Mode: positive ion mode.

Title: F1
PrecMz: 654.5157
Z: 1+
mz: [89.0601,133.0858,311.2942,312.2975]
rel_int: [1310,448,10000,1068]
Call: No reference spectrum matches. Formula: undetermined. By mass alone: 89.0601 C4H9O2+. RT = 8.3 min

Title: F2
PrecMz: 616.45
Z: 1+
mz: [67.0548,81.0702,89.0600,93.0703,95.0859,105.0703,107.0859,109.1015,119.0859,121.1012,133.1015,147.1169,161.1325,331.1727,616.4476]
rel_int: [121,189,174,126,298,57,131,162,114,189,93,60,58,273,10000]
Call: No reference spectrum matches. Formula: undetermined. By mass alone: 161.1325 C12H17+, 147.1169 C11H15+, 133.1015 C10H13+, 121.1012 C9H13+, 119.0859 C9H11+, 109.1015 C8H13+, 107.0859 C8H11+, 105.0703 C8H9+, 95.0859 C7H11+, 93.0703 C7H9+, 89.0600 C4H9O2+, 81.0702 C6H9+, 67.0548 C5H7+. RT = 8.4 min

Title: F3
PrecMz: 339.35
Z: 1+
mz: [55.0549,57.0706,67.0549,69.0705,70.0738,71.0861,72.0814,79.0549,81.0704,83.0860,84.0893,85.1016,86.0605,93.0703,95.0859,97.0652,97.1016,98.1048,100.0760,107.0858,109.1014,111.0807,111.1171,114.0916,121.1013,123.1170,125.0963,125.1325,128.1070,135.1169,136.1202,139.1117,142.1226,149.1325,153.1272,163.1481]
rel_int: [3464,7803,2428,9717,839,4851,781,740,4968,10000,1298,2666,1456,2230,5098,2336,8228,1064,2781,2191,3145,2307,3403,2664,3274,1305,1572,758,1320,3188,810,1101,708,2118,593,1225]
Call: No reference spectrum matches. Formula: undetermined. By mass alone: 139.1117 C9H15O+, 135.1169 C10H15+, 128.1070 C7H14NO+, 125.1325 C9H17+, 125.0963 C8H13O+, 123.1170 C9H15+, 121.1013 C9H13+, 114.0916 C6H12NO+, 111.1171 C8H15+, 111.0807 C7H11O+, 109.1014 C8H13+, 107.0858 C8H11+, 100.0760 C5H10NO+, 97.1016 C7H13+, 97.0652 C6H9O+, 95.0859 C7H11+, 93.0703 C7H9+, 86.0605 C4H8NO+, 85.1016 C6H13+, 83.0860 C6H11+, 81.0704 C6H9+, 79.0549 C6H7+, 72.0814 C4H10N+, 71.0861 C5H11+, 69.0705 C5H9+, 67.0549 C5H7+. RT = 8.4 min

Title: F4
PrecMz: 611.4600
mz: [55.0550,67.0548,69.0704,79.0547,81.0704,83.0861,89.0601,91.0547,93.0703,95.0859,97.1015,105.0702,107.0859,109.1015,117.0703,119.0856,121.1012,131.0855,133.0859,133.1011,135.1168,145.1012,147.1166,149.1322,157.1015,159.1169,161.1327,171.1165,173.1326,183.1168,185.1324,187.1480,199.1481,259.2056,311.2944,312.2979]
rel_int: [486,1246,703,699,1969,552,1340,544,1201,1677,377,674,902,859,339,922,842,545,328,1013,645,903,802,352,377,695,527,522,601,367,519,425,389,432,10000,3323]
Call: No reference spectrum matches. Formula: undetermined. By mass alone: 173.1326 C13H17+, 171.1165 C13H15+, 161.1327 C12H17+, 159.1169 C12H15+, 147.1166 C11H15+, 145.1012 C11H13+, 135.1168 C10H15+, 133.1011 C10H13+, 131.0855 C10H11+, 121.1012 C9H13+, 119.0856 C9H11+, 109.1015 C8H13+, 107.0859 C8H11+, 105.0702 C8H9+, 95.0859 C7H11+, 93.0703 C7H9+, 91.0547 C7H7+, 89.0601 C4H9O2+, 83.0861 C6H11+, 81.0704 C6H9+, 79.0547 C6H7+, 69.0704 C5H9+, 67.0548 C5H7+. RT = 8.4 min

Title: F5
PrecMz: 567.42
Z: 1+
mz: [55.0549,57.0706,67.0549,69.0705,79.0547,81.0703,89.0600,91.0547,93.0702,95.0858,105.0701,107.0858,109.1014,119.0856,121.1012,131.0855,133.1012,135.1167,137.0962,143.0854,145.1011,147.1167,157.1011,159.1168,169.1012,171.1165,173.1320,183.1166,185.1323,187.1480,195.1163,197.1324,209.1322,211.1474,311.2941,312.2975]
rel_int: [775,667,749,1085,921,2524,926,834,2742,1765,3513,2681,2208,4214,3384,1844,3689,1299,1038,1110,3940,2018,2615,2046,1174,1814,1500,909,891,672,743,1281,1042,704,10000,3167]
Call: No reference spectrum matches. Formula: undetermined. By mass alone: 171.1165 C13H15+, 169.1012 C13H13+, 159.1168 C12H15+, 157.1011 C12H13+, 147.1167 C11H15+, 145.1011 C11H13+, 143.0854 C11H11+, 137.0962 C9H13O+, 135.1167 C10H15+, 133.1012 C10H13+, 131.0855 C10H11+, 121.1012 C9H13+, 119.0856 C9H11+, 109.1014 C8H13+, 107.0858 C8H11+, 105.0701 C8H9+, 95.0858 C7H11+, 93.0702 C7H9+, 91.0547 C7H7+, 89.0600 C4H9O2+, 81.0703 C6H9+, 79.0547 C6H7+, 69.0705 C5H9+, 67.0549 C5H7+. RT = 8.4 min

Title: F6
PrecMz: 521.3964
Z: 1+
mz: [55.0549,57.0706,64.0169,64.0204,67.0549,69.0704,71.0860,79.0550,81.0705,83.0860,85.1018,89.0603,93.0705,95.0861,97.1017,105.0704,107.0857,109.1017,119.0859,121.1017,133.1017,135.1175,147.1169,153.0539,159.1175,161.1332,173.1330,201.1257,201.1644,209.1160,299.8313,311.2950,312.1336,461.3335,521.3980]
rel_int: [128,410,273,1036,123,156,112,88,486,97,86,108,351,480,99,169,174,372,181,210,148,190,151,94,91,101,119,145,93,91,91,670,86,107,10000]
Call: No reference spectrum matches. Formula: undetermined. By mass alone: 173.1330 C13H17+, 161.1332 C12H17+, 159.1175 C12H15+, 147.1169 C11H15+, 135.1175 C10H15+, 133.1017 C10H13+, 121.1017 C9H13+, 119.0859 C9H11+, 109.1017 C8H13+, 107.0857 C8H11+, 105.0704 C8H9+, 97.1017 C7H13+, 95.0861 C7H11+, 93.0705 C7H9+, 89.0603 C4H9O2+, 85.1018 C6H13+, 83.0860 C6H11+, 81.0705 C6H9+, 71.0860 C5H11+, 69.0704 C5H9+, 55.0549 C4H7+. RT = 8.3 min

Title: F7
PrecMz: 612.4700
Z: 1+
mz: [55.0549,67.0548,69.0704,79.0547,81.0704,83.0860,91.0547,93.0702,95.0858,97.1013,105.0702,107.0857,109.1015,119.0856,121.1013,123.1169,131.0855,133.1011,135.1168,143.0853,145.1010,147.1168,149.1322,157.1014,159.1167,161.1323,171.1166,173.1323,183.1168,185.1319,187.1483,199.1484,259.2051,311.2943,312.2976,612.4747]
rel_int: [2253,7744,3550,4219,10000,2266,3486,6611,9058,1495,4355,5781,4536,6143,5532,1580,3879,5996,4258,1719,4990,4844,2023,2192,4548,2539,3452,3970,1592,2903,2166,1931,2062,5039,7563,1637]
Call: Tentative composition C39H63O5+. What was isolated is the M+1 isotope of that ion. RT = 8.4 min

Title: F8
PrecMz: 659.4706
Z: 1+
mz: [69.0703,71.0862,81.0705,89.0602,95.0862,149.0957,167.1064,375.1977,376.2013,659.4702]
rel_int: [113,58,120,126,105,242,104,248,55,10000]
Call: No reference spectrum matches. Formula: undetermined. By mass alone: 95.0862 C7H11+, 89.0602 C4H9O2+, 81.0705 C6H9+, 71.0862 C5H11+, 69.0703 C5H9+. RT = 8.3 min

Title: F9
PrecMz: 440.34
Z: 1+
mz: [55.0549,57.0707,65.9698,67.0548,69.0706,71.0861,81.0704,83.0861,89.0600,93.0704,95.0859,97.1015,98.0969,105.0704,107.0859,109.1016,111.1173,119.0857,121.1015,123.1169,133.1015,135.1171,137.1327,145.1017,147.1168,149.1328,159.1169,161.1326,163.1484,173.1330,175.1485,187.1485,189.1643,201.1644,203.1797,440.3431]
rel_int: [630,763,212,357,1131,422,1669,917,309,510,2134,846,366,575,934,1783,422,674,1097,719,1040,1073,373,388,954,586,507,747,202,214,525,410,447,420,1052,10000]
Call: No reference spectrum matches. Formula: undetermined. By mass alone: 173.1330 C13H17+, 163.1484 C12H19+, 161.1326 C12H17+, 159.1169 C12H15+, 149.1328 C11H17+, 147.1168 C11H15+, 145.1017 C11H13+, 137.1327 C10H17+, 135.1171 C10H15+, 133.1015 C10H13+, 123.1169 C9H15+, 121.1015 C9H13+, 119.0857 C9H11+, 111.1173 C8H15+, 109.1016 C8H13+, 107.0859 C8H11+, 105.0704 C8H9+, 98.0969 C6H12N+, 97.1015 C7H13+, 95.0859 C7H11+, 93.0704 C7H9+, 89.0600 C4H9O2+, 83.0861 C6H11+, 81.0704 C6H9+, 71.0861 C5H11+, 67.0548 C5H7+. RT = 8.4 min

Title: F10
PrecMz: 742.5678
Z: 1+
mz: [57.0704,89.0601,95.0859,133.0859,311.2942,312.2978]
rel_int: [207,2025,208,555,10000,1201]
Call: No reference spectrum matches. Formula: undetermined. By mass alone: 133.0859 C6H13O3+, 89.0601 C4H9O2+. RT = 8.3 min

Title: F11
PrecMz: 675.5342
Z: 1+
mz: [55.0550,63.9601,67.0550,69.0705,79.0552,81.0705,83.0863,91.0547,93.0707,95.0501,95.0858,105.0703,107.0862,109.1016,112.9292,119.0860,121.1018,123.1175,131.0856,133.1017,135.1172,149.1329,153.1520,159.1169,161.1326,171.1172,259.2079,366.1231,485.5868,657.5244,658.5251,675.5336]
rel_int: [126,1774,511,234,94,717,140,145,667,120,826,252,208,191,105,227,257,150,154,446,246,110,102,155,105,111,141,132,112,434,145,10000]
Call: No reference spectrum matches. Formula: undetermined. By mass alone: 171.1172 C13H15+, 161.1326 C12H17+, 159.1169 C12H15+, 149.1329 C11H17+, 135.1172 C10H15+, 133.1017 C10H13+, 131.0856 C10H11+, 123.1175 C9H15+, 121.1018 C9H13+, 119.0860 C9H11+, 109.1016 C8H13+, 107.0862 C8H11+, 105.0703 C8H9+, 95.0858 C7H11+, 91.0547 C7H7+, 81.0705 C6H9+. RT = 8.4 min

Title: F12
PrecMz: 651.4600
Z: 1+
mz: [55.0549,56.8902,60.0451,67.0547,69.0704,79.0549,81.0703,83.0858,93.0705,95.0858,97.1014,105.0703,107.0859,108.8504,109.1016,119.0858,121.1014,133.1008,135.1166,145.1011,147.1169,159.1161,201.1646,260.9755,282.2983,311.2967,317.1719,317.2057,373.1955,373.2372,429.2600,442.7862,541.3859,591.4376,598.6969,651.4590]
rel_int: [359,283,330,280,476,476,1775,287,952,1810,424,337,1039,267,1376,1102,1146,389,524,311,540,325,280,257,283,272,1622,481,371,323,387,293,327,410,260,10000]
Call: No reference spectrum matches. Formula: undetermined. By mass alone: 147.1169 C11H15+, 145.1011 C11H13+, 135.1166 C10H15+, 133.1008 C10H13+, 121.1014 C9H13+, 119.0858 C9H11+, 109.1016 C8H13+, 107.0859 C8H11+, 105.0703 C8H9+, 97.1014 C7H13+, 95.0858 C7H11+, 93.0705 C7H9+, 83.0858 C6H11+, 81.0703 C6H9+, 79.0549 C6H7+, 69.0704 C5H9+, 67.0547 C5H7+. RT = 8.4 min

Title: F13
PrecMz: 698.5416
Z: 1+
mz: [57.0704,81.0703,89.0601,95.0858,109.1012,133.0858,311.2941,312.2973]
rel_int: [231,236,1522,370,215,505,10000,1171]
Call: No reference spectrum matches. Formula: undetermined. By mass alone: 133.0858 C6H13O3+, 89.0601 C4H9O2+. RT = 8.3 min

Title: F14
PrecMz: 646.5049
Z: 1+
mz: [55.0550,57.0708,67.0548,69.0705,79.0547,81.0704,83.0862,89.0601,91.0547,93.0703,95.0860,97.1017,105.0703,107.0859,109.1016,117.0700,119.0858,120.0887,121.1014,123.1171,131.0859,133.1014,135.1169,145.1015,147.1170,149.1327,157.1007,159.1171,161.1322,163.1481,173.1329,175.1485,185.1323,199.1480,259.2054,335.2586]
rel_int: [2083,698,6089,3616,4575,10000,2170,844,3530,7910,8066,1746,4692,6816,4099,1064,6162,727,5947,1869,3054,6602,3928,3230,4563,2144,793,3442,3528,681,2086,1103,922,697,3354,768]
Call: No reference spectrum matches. Formula: undetermined. By mass alone: 173.1329 C13H17+, 163.1481 C12H19+, 161.1322 C12H17+, 159.1171 C12H15+, 149.1327 C11H17+, 147.1170 C11H15+, 145.1015 C11H13+, 135.1169 C10H15+, 133.1014 C10H13+, 131.0859 C10H11+, 123.1171 C9H15+, 121.1014 C9H13+, 119.0858 C9H11+, 117.0700 C9H9+, 109.1016 C8H13+, 107.0859 C8H11+, 105.0703 C8H9+, 97.1017 C7H13+, 95.0860 C7H11+, 93.0703 C7H9+, 91.0547 C7H7+, 89.0601 C4H9O2+, 83.0862 C6H11+, 81.0704 C6H9+, 79.0547 C6H7+, 67.0548 C5H7+. RT = 8.4 min

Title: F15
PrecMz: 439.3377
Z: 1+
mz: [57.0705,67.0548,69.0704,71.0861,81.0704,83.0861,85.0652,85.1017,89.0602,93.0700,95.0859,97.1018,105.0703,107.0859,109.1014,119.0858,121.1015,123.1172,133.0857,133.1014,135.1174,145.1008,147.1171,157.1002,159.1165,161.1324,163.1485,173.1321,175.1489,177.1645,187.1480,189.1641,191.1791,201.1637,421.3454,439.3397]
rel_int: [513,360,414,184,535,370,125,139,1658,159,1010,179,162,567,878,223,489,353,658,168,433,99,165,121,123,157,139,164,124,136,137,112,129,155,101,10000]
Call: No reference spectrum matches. Formula: undetermined. By mass alone: 173.1321 C13H17+, 163.1485 C12H19+, 161.1324 C12H17+, 159.1165 C12H15+, 147.1171 C11H15+, 135.1174 C10H15+, 133.1014 C10H13+, 133.0857 C6H13O3+, 123.1172 C9H15+, 121.1015 C9H13+, 119.0858 C9H11+, 109.1014 C8H13+, 107.0859 C8H11+, 105.0703 C8H9+, 97.1018 C7H13+, 95.0859 C7H11+, 93.0700 C7H9+, 89.0602 C4H9O2+, 85.1017 C6H13+, 85.0652 C5H9O+, 83.0861 C6H11+, 81.0704 C6H9+, 71.0861 C5H11+, 69.0704 C5H9+, 67.0548 C5H7+. RT = 8.4 min

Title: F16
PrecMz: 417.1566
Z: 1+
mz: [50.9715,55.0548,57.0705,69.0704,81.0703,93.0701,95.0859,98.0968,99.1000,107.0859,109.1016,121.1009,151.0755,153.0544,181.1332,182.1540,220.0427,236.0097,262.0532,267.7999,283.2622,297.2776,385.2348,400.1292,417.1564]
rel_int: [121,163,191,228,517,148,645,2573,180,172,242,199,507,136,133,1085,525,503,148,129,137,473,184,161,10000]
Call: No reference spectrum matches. Formula: undetermined. By mass alone: 153.0544 C8H9O3+, 121.1009 C9H13+, 109.1016 C8H13+, 107.0859 C8H11+, 98.0968 C6H12N+, 95.0859 C7H11+, 93.0701 C7H9+, 81.0703 C6H9+, 69.0704 C5H9+, 57.0705 C4H9+, 55.0548 C4H7+. RT = 8.3 min

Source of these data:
Source: Euphorbiaceae
Mass spectrometer: Q-Exactive Plus
Preparation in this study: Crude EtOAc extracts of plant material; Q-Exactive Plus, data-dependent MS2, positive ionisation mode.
Run details: material: plant crude extract; method: Q-Exactive Plus, ddMS2, positive mode; extract: ethyl acetate; setting: New Caledonia
Dataset: New Caledonian Euphorbiaceae part1
Repository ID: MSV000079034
